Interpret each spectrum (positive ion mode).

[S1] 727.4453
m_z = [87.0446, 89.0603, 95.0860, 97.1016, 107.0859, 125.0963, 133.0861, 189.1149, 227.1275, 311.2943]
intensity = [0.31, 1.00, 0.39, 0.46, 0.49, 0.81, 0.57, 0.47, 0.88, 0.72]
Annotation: By mass alone: 133.0861 C6H13O3+, 107.0859 C8H11+, 97.1016 C7H13+, 95.0860 C7H11+, 89.0603 C4H9O2+, 87.0446 C4H7O2+. Often a marker: 133.0861 (polyethylene glycol unit), 89.0603 (polyethylene glycol unit); isomers are possible. Observed at 302 s.

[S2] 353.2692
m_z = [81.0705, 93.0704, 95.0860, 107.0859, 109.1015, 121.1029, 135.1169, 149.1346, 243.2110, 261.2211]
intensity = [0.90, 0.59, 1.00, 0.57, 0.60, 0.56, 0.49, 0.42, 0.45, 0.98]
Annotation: A weak lead: MG 18:3, C21H36O4, [M+H]+. Confidence 0.56. Observed at 306 s.
Annotated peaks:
- m/z 261.2211 C18H29O+ loss of C3H8O3
- m/z 243.2110 C18H27+
- m/z 135.1169 C10H15+
- m/z 109.1015 C8H13+
- m/z 107.0859 C8H11+
- m/z 95.0860 C7H11+
- m/z 93.0704 C7H9+
- m/z 81.0705 C6H9+

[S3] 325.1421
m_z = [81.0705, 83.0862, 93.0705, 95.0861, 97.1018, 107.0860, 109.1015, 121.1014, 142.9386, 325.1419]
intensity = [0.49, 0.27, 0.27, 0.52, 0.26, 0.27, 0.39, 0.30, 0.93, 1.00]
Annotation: By mass alone: 121.1014 C9H13+, 109.1015 C8H13+, 107.0860 C8H11+, 97.1018 C7H13+, 95.0861 C7H11+, 93.0705 C7H9+, 83.0862 C6H11+, 81.0705 C6H9+. Observed at 307 s.

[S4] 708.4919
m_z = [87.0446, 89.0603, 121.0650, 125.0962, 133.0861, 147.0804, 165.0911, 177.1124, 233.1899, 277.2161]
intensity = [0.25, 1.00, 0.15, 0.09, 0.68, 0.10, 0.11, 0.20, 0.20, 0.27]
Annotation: Tentatively Octoxynol-11, CC(C)(C)CC(C)(C)c1ccc(OCCOCCOCCOCCOCCOCCOCCOCCOCCOCCOCCO)cc1 (C36H66O12, [M+NH4]+). Confidence 0.55. Observed at 317 s.
Annotated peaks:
- m/z 277.2161 C18H29O2+
- m/z 233.1899 C16H25O+
- m/z 177.1124 C8H17O4+
- m/z 165.0911 C10H13O2+
- m/z 147.0804 C10H11O+
- m/z 133.0861 C6H13O3+
- m/z 121.0650 C8H9O+
- m/z 89.0603 C4H9O2+
- m/z 87.0446 C4H7O2+
Ranked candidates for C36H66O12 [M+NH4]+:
- Octoxynol-11, CC(C)(C)CC(C)(C)c1ccc(OCCOCCOCCOCCOCCOCCOCCOCCOCCOCCOCCO)cc1, p=0.55
- CCCCCCCCc1ccc(OCCOCCOCCOCCOCCOCCOCCOCCOCCOCCOCCO)cc1, p=0.08
- other, p=0.37

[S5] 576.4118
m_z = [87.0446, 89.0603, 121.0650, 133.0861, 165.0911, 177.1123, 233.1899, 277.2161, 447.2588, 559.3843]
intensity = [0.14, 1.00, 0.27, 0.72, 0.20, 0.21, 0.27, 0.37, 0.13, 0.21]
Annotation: Tentatively Anapoe-X-114, CC(C)(C)CC(C)(C)c1ccc(OCCOCCOCCOCCOCCOCCOCCOCCO)cc1 (C30H54O9, [M+NH4]+). Confidence 0.52. Observed at 317 s.
Annotated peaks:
- m/z 559.3843 C30H55O9+ loss of NH3
- m/z 447.2588 C22H39O9+
- m/z 277.2161 C18H29O2+
- m/z 233.1899 C16H25O+
- m/z 177.1123 C8H17O4+
- m/z 165.0911 C10H13O2+
- m/z 133.0861 C6H13O3+
- m/z 121.0650 C8H9O+
- m/z 89.0603 C4H9O2+
- m/z 87.0446 C4H7O2+
Ranked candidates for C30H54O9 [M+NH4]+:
- Anapoe-X-114, CC(C)(C)CC(C)(C)c1ccc(OCCOCCOCCOCCOCCOCCOCCOCCO)cc1, p=0.52
- CCCCCCCCc1ccc(OCCOCCOCCOCCOCCOCCOCCOCCO)cc1, p=0.11
- other, p=0.37

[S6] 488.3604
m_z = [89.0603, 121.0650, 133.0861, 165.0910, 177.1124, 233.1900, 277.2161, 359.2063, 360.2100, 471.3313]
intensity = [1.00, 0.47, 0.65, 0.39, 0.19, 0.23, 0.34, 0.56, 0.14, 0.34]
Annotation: Likely CC(C)(C)CC(C)(C)c1ccc(OCCOCCOCCOCCOCCOCCO)cc1 (C26H46O7, [M+NH4]+). Class: Benzene and substituted derivatives. Confidence 0.76. Observed at 318 s.
Annotated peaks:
- m/z 471.3313 C26H47O7+ loss of NH3
- m/z 359.2063 C18H31O7+ (piece *c1ccc(OCCOCCOCCOCCOCCOCCO)cc1)
- m/z 233.1900 C16H25O+ (piece *CCOc1ccc(C(C)(C)CC(C)(C)C)cc1)
- m/z 165.0910 C10H13O2+
- m/z 121.0650 C8H9O+
Ranked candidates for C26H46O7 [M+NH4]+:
- CC(C)(C)CC(C)(C)c1ccc(OCCOCCOCCOCCOCCOCCO)cc1, p=0.76
- other, p=0.24

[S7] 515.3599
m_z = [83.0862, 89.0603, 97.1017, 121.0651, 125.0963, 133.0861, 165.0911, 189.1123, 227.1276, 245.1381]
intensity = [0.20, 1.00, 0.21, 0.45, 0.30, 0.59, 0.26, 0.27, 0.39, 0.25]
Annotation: Ion formula probably C28H51O8+. A better scan would help confirm this. Confidence 0.68. Observed at 319 s.
Annotated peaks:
- m/z 245.1381 C12H21O5+
- m/z 227.1276 C12H19O4+
- m/z 189.1123 C9H17O4+
- m/z 165.0911 C10H13O2+
- m/z 121.0651 C8H9O+
- m/z 97.1017 C7H13+
- m/z 83.0862 C6H11+
Ranked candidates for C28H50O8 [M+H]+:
- CC(C)(C)CC(C)(C)c1ccc(OCCOCCOCCOCCOCCOCCOCCO)cc1, p=0.44
- other, p=0.56

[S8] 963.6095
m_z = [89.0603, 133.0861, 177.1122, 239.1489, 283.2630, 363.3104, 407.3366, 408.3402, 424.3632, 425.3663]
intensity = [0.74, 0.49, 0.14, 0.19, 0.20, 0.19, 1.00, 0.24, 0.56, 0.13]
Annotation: By mass alone: 133.0861 C6H13O3+, 89.0603 C4H9O2+. Often a marker: 133.0861 (polyethylene glycol unit), 89.0603 (polyethylene glycol unit); isomers are possible. Observed at 321 s.

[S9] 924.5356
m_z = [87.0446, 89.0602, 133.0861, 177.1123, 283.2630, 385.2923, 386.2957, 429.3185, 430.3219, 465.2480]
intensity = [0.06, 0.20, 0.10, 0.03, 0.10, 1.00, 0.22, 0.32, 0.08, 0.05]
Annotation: By mass alone: 133.0861 C6H13O3+, 89.0602 C4H9O2+, 87.0446 C4H7O2+. Often a marker: 89.0602 (polyethylene glycol unit); isomers are possible. Observed at 321 s.

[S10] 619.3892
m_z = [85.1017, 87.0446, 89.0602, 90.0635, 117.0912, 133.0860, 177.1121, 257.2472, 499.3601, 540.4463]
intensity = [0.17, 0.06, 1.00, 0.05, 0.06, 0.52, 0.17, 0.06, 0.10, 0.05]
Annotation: By mass alone: 133.0860 C6H13O3+, 117.0912 C6H13O2+, 89.0602 C4H9O2+, 87.0446 C4H7O2+, 85.1017 C6H13+. Often a marker: 133.0860 (polyethylene glycol unit), 89.0602 (polyethylene glycol unit); isomers are possible. Observed at 324 s.

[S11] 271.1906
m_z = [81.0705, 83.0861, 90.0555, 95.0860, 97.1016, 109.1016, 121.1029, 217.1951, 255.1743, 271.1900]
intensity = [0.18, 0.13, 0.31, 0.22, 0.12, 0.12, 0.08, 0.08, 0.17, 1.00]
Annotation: Ion formula probably C15H27O4+. Confidence 0.82. Observed at 325 s.
Annotated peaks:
- m/z 271.1900 precursor
- m/z 109.1016 C8H13+
- m/z 97.1016 C7H13+
- m/z 95.0860 C7H11+
- m/z 83.0861 C6H11+
- m/z 81.0705 C6H9+

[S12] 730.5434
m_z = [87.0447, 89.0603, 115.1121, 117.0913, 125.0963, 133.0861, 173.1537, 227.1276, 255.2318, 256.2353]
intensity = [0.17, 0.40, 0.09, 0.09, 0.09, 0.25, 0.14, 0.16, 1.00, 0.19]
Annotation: By mass alone: 133.0861 C6H13O3+, 117.0913 C6H13O2+, 115.1121 C7H15O+, 89.0603 C4H9O2+, 87.0447 C4H7O2+. Often a marker: 133.0861 (polyethylene glycol unit), 89.0603 (polyethylene glycol unit); isomers are possible. Observed at 338 s.

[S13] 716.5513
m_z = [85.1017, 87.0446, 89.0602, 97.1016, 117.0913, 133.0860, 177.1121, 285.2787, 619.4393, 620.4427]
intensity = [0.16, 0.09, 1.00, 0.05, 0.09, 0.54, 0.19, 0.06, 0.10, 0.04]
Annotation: Tentatively CCCCCCCCCCCCCCOCCOCCOCCOCCOCCOCCOCCOCCOCCOCCOCCO or a related isomer (C36H74O12, [M+NH4]+). Class: Organooxygen compounds. Confidence 0.69. Observed at 345 s.
Annotated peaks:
- m/z 285.2787 C18H37O2+
- m/z 177.1121 C8H17O4+
- m/z 133.0860 C6H13O3+
- m/z 117.0913 C6H13O2+
- m/z 97.1016 C7H13+
- m/z 89.0602 C4H9O2+
- m/z 87.0446 C4H7O2+
- m/z 85.1017 C6H13+
Ranked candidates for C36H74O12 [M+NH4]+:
- CCCCCCCCCCCCCCOCCOCCOCCOCCOCCOCCOCCOCCOCCOCCOCCO, p=0.69
- other, p=0.31

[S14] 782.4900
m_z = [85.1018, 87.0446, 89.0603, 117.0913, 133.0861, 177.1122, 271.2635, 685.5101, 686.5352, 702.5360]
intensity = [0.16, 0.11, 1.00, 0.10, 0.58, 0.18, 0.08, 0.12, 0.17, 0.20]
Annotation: Ion formula probably C35H76NO15S+. Confidence 0.68. Observed at 347 s.
Annotated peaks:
- m/z 685.5101 C35H73O12+ loss of H3NO3S
- m/z 271.2635 C17H35O2+
- m/z 177.1122 C8H17O4+
- m/z 133.0861 C6H13O3+
- m/z 117.0913 C6H13O2+
- m/z 89.0603 C4H9O2+
- m/z 87.0446 C4H7O2+
- m/z 85.1018 C6H13+
Ranked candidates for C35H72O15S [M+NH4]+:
- CCCCCCCCCCCCCOCCOCCOCCOCCOCCOCCOCCOCCOCCOCCOCCOS(=O)(=O)O, p=0.52
- other, p=0.48

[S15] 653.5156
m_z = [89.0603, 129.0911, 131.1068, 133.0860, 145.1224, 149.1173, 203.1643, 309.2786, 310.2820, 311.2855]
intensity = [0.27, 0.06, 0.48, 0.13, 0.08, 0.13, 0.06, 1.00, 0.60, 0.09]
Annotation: By mass alone: 149.1173 C7H17O3+, 145.1224 C8H17O2+, 133.0860 C6H13O3+, 131.1068 C7H15O2+, 129.0911 C7H13O2+, 89.0603 C4H9O2+. Often a marker: 89.0603 (polyethylene glycol unit); isomers are possible. Observed at 352 s.

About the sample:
Source given for the study: Homo sapiens
Acquired on: Q Exactive
Preparation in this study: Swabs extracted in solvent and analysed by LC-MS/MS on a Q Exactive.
Sample: material: car surface swab; area: button
Data set: MS Group 3 through 3
Keywords: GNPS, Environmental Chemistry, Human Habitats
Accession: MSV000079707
